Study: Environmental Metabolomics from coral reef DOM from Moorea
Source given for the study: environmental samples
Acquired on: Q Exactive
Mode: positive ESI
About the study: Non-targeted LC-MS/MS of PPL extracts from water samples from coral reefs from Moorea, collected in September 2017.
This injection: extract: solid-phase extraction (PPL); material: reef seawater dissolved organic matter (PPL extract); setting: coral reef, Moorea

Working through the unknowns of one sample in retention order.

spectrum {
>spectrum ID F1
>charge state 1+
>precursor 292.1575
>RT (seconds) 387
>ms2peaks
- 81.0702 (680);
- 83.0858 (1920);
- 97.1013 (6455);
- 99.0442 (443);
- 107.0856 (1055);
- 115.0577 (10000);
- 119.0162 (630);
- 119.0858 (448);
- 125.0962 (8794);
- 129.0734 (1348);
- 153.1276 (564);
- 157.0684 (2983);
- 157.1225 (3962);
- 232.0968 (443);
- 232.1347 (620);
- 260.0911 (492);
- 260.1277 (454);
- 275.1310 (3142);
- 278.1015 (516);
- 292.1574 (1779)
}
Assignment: Tentative composition C13H26NO4S+. A better scan would help confirm this.
Annotated peaks: 292.1574: C13H26NO4S+ precursor; 275.1310: C13H23O4S+; 157.1225: C9H17O2+; 157.0684: C8H13OS+; 153.1276: C10H17O+; 129.0734: C7H13S+; 125.0962: C8H13O+; 119.0858: C9H11+; 119.0162: C4H7O2S+; 115.0577: C6H11S+; 107.0856: C8H11+; 99.0442: C5H7O2+; 97.1013: C7H13+; 83.0858: C6H11+; 81.0702: C6H9+

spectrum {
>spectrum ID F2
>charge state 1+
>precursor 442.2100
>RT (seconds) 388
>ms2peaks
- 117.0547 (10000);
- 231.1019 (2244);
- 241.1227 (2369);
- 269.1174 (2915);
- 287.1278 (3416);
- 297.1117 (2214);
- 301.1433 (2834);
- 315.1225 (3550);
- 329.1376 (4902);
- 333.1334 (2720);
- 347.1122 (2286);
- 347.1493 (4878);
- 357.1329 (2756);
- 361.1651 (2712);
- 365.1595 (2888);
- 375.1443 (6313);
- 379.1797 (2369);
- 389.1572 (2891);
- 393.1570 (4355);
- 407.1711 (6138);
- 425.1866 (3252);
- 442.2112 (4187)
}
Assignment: Fragments with one fitting formula: 117.0547 C5H9O3+.

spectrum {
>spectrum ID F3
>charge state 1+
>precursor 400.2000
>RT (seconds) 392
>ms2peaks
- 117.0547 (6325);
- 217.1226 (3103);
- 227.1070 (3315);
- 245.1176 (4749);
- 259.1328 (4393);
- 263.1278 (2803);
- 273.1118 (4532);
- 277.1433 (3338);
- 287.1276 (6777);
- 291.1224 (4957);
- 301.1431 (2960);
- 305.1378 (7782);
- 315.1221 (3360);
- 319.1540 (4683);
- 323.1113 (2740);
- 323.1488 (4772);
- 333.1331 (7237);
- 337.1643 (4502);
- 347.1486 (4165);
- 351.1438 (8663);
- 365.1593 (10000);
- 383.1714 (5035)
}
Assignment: Fragments with one fitting formula: 117.0547 C5H9O3+.

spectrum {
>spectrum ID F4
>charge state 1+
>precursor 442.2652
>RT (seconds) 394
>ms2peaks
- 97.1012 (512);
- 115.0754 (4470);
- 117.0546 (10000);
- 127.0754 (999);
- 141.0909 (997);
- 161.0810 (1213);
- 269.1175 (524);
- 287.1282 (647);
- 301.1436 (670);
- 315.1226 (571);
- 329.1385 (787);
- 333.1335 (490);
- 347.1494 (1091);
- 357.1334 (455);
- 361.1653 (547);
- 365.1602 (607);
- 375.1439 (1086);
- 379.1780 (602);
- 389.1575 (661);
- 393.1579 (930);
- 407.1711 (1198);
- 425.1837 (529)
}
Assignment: C19H40NO10+; most likely C19H36O10 as [M+NH4]+. No structure assigned.
Annotated peaks: 161.0810: C7H13O4+; 141.0909: C8H13O2+; 127.0754: C7H11O2+; 117.0546: C5H9O3+; 115.0754: C6H11O2+; 97.1012: C7H13+

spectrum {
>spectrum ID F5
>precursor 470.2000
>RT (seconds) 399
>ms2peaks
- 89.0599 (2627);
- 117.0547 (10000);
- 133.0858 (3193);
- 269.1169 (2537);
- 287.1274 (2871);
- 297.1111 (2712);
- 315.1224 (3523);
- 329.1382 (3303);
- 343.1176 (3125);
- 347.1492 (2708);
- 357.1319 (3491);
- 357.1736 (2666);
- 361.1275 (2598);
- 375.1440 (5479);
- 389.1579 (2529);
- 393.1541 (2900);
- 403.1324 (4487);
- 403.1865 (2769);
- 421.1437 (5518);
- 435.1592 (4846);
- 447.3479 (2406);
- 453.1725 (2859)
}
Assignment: Tentative composition C20H33NNaO10+. Another ion of the same compound would help confirm this.
Annotated peaks: 453.1725: C20H30NaO10+; 393.1541: C20H25O8+; 375.1440: C20H23O7+; 361.1275: C19H21O7+; 347.1492: C19H23O6+; 343.1176: C19H19O6+; 329.1382: C19H21O5+; 315.1224: C18H19O5+; 287.1274: C17H19O4+; 269.1169: C17H17O3+; 133.0858: C6H13O3+; 117.0547: C5H9O3+; 89.0599: C4H9O2+

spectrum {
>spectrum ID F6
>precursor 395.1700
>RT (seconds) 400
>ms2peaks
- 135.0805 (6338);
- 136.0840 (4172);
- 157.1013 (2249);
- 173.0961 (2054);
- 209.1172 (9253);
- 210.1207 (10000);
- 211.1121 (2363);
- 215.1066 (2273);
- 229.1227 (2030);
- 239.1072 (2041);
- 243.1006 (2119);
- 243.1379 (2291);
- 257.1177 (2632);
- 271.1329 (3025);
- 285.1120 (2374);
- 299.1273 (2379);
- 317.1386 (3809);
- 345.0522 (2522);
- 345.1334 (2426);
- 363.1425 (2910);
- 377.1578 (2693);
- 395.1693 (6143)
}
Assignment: C20H27O8+; most likely C20H26O8 as [M+H]+. No structure assigned.
Annotated peaks: 395.1693: C20H27O8+ precursor; 345.1334: C19H21O6+; 317.1386: C18H21O5+; 299.1273: C18H19O4+; 285.1120: C17H17O4+; 271.1329: C17H19O3+; 257.1177: C16H17O3+; 243.1379: C16H19O2+; 229.1227: C15H17O2+; 215.1066: C14H15O2+; 211.1121: C15H15O+; 209.1172: C12H17O3+; 173.0961: C12H13O+; 157.1013: C12H13+; 135.0805: C9H11O+

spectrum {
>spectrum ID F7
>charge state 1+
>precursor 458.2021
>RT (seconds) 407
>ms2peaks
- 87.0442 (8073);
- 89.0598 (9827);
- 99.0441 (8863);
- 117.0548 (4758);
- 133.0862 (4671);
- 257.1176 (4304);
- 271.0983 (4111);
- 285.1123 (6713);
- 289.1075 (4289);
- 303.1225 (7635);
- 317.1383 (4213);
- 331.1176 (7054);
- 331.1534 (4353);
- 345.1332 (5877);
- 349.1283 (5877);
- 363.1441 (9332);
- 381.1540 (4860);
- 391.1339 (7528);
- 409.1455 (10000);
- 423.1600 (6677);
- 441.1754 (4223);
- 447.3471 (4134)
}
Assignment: C21H32NO10+; most likely C21H28O10 as [M+NH4]+. No structure assigned.
Annotated peaks: 441.1754: C21H29O10+; 381.1540: C19H25O8+; 363.1441: C19H23O7+; 349.1283: C18H21O7+; 345.1332: C19H21O6+; 331.1534: C19H23O5+; 331.1176: C18H19O6+; 317.1383: C18H21O5+; 133.0862: C6H13O3+; 117.0548: C5H9O3+; 99.0441: C5H7O2+; 89.0598: C4H9O2+; 87.0442: C4H7O2+

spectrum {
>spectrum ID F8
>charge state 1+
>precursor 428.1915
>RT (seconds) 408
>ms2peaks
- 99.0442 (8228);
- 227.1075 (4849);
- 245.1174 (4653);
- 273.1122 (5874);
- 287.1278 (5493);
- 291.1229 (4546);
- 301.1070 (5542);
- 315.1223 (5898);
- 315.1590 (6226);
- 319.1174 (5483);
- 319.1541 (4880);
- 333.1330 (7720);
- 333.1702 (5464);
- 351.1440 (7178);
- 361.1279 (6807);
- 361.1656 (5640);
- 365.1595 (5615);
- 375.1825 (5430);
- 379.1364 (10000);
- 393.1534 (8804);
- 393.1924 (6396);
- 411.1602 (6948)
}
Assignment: C20H30NO9+; most likely C20H26O9 as [M+NH4]+. No structure assigned.
Annotated peaks: 365.1595: C19H25O7+; 361.1279: C19H21O7+; 351.1440: C18H23O7+; 333.1702: C19H25O5+; 333.1330: C18H21O6+; 319.1541: C18H23O5+; 319.1174: C17H19O6+; 315.1590: C19H23O4+; 315.1223: C18H19O5+; 301.1070: C17H17O5+; 291.1229: C16H19O5+; 287.1278: C17H19O4+; 245.1174: C15H17O3+; 227.1075: C15H15O2+; 99.0442: C5H7O2+

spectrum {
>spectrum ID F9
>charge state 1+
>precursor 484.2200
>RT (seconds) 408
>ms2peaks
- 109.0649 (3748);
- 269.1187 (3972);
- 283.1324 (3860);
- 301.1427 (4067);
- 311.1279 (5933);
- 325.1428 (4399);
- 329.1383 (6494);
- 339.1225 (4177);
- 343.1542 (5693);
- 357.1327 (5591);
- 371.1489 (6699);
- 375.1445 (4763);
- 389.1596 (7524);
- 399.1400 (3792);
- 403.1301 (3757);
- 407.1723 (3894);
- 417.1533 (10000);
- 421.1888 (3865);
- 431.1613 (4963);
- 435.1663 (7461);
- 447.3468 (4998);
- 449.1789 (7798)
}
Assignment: C23H34NO10+; most likely C23H30O10 as [M+NH4]+. No structure assigned.
Annotated peaks: 435.1663: C22H27O9+; 389.1596: C21H25O7+; 375.1445: C20H23O7+; 371.1489: C21H23O6+; 357.1327: C20H21O6+; 343.1542: C20H23O5+; 339.1225: C20H19O5+; 325.1428: C20H21O4+; 109.0649: C7H9O+

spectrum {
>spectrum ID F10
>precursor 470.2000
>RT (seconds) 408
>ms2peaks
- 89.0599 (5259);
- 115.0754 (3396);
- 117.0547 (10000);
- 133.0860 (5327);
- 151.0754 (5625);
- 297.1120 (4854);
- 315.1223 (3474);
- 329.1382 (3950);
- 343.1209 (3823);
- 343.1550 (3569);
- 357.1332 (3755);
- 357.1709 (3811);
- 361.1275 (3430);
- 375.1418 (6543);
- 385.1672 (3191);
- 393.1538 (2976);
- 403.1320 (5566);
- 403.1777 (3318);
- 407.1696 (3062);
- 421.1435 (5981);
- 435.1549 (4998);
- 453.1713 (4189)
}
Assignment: Fragments with one fitting formula: 151.0754 C9H11O2+, 133.0860 C6H13O3+, 117.0547 C5H9O3+, 115.0754 C6H11O2+, 89.0599 C4H9O2+.

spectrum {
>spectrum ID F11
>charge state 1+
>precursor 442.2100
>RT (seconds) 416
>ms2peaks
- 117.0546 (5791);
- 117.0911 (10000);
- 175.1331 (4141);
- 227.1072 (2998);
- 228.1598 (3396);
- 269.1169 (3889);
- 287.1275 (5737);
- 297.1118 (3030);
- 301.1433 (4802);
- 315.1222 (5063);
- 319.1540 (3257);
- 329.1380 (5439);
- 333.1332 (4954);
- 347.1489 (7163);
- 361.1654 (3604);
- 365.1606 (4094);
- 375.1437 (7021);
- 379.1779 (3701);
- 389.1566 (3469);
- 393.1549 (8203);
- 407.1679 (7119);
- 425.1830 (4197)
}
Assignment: Neutral losses: NH3 to 425.1830. Fragments with one fitting formula: 117.0911 C6H13O2+, 117.0546 C5H9O3+.

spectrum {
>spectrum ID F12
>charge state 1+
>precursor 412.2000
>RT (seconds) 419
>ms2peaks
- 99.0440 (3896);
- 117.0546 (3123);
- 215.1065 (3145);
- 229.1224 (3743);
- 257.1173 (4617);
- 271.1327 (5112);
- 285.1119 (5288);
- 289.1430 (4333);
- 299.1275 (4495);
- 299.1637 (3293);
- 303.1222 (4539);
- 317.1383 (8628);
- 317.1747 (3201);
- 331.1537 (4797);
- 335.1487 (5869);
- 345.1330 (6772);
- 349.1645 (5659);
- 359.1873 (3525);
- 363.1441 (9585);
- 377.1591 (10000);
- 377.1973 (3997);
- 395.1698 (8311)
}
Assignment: Fragments with one fitting formula: 117.0546 C5H9O3+, 99.0440 C5H7O2+.

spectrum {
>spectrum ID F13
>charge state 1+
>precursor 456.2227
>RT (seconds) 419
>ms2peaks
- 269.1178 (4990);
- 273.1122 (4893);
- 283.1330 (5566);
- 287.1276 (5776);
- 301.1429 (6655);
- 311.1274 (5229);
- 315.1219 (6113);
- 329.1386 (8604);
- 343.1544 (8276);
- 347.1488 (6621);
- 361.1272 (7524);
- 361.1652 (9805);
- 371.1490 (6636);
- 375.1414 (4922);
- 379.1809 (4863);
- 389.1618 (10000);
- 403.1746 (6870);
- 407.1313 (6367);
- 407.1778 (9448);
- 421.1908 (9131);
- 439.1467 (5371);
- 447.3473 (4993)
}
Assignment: C22H34NO9+; most likely C22H30O9 as [M+NH4]+. No structure assigned.

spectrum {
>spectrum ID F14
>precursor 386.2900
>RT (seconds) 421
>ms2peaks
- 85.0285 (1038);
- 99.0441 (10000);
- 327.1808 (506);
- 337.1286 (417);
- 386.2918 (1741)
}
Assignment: Composition C21H40NO5+; not identified further. A better scan would help confirm this.
Annotated peaks: 386.2918: C21H40NO5+ precursor; 99.0441: C5H7O2+; 85.0285: C4H5O2+

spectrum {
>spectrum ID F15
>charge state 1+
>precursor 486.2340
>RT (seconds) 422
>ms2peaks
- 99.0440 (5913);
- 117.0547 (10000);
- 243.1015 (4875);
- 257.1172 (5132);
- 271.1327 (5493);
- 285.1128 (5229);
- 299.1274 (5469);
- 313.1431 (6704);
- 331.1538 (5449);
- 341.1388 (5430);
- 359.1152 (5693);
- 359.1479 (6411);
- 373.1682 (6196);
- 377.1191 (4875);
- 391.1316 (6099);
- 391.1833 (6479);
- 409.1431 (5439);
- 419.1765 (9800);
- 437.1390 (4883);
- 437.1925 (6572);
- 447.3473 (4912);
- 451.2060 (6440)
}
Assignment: Composition C23H36NO10+; not identified further. Much of the strong signal is not assigned to this ion.

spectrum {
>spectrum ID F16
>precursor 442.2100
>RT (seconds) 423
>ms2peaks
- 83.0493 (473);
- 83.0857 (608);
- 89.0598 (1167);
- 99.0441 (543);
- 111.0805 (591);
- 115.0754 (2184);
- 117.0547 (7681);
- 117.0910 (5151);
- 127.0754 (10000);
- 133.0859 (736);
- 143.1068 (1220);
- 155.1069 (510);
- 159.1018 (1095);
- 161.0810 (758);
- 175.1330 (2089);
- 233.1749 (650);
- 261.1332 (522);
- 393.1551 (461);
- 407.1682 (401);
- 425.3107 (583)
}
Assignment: Tentative formulas, best first: C21H33ClN3O5+ (88% of fragment height). Fragments with one fitting formula: 161.0810 C7H13O4+, 159.1018 C8H15O3+, 155.1069 C9H15O2+, 143.1068 C8H15O2+, 133.0859 C6H13O3+, 127.0754 C7H11O2+, 117.0910 C6H13O2+, 117.0547 C5H9O3+, 115.0754 C6H11O2+, 111.0805 C7H11O+, 99.0441 C5H7O2+, 89.0598 C4H9O2+, 83.0857 C6H11+.

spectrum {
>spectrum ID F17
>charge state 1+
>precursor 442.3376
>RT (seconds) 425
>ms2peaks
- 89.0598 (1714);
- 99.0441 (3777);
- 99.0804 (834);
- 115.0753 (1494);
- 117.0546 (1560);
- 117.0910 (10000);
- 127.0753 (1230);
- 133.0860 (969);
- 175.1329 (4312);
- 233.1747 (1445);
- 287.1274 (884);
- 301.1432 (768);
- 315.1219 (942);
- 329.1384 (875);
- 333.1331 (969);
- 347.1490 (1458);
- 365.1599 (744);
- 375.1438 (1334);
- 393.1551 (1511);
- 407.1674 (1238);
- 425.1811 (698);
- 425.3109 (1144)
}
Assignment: [M+NH4]+ of C21H44O8; a weak lead is PPG (7), CC(O)COC(C)COC(C)COC(C)COC(C)COC(C)COC(C)CO or something close to it.
Annotated peaks: 425.3109: C21H45O8+; 233.1747: C12H25O4+; 175.1329: C9H19O3+; 133.0860: C6H13O3+; 127.0753: C7H11O2+; 117.0910: C6H13O2+; 117.0546: C5H9O3+; 115.0753: C6H11O2+; 99.0804: C6H11O+; 99.0441: C5H7O2+; 89.0598: C4H9O2+
Possible structures for C21H44O8 [M+NH4]+ (probability): PPG (7), CC(O)COC(C)COC(C)COC(C)COC(C)COC(C)COC(C)CO, p=8%; OCCCOCCCOCCCOCCCOCCCOCCCOCCCO, p=3%; something else, p=89%

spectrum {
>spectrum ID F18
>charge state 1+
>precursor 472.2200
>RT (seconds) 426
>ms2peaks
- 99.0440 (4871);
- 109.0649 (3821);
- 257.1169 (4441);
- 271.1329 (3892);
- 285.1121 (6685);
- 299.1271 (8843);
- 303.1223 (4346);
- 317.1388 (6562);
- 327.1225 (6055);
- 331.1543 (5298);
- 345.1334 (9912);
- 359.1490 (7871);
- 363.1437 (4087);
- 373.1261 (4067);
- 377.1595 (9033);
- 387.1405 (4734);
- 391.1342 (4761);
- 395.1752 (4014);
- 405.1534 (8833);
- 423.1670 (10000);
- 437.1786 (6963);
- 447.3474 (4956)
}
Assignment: Composition C22H34NO10+; not identified further.
Annotated peaks: 377.1595: C20H25O7+; 363.1437: C19H23O7+; 359.1490: C20H23O6+; 345.1334: C19H21O6+; 331.1543: C19H23O5+; 327.1225: C19H19O5+; 257.1169: C16H17O3+; 109.0649: C7H9O+; 99.0440: C5H7O2+

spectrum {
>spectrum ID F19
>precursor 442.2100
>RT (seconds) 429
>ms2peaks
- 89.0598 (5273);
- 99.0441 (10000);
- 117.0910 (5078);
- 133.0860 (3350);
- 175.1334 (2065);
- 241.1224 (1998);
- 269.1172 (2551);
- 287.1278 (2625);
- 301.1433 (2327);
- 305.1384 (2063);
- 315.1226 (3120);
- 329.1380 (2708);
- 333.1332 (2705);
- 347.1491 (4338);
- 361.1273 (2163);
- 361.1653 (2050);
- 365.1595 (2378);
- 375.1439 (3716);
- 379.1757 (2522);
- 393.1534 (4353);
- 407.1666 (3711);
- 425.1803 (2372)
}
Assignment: Fragments with one fitting formula: 133.0860 C6H13O3+, 117.0910 C6H13O2+, 99.0441 C5H7O2+, 89.0598 C4H9O2+.

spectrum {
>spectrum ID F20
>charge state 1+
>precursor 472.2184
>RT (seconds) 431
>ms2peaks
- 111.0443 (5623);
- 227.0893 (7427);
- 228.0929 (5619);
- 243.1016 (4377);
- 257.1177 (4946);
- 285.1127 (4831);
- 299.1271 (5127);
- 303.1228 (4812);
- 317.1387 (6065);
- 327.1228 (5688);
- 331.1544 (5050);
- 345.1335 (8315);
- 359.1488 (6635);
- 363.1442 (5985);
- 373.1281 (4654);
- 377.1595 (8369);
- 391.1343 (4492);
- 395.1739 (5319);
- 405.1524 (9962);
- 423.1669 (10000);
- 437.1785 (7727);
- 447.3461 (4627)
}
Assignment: C22H34NO10+; most likely C22H30O10 as [M+NH4]+. No structure assigned.

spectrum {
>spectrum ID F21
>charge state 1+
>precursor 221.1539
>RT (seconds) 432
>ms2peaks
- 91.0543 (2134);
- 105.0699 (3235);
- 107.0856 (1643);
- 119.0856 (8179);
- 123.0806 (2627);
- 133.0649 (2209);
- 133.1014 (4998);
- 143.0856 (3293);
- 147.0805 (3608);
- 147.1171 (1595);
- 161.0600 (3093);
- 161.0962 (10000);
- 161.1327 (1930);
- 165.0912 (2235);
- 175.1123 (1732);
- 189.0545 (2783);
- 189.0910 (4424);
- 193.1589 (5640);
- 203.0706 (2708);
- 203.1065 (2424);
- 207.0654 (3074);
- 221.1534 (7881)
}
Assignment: Composition C14H21O2+; not identified further. A better scan would help confirm this.
Annotated peaks: 221.1534: C14H21O2+ precursor; 193.1589: C13H21O+; 175.1123: C12H15O+; 165.0912: C10H13O2+; 161.1327: C12H17+; 161.0962: C11H13O+; 147.1171: C11H15+; 147.0805: C10H11O+; 143.0856: C11H11+; 133.1014: C10H13+; 133.0649: C9H9O+; 123.0806: C8H11O+; 119.0856: C9H11+; 107.0856: C8H11+; 105.0699: C8H9+; 91.0543: C7H7+

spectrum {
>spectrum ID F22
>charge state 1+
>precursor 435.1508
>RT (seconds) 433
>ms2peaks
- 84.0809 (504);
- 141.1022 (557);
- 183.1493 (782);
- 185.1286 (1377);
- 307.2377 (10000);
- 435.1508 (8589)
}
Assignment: Fragments with one fitting formula: 141.1022 C7H13N2O+, 84.0809 C5H10N+.
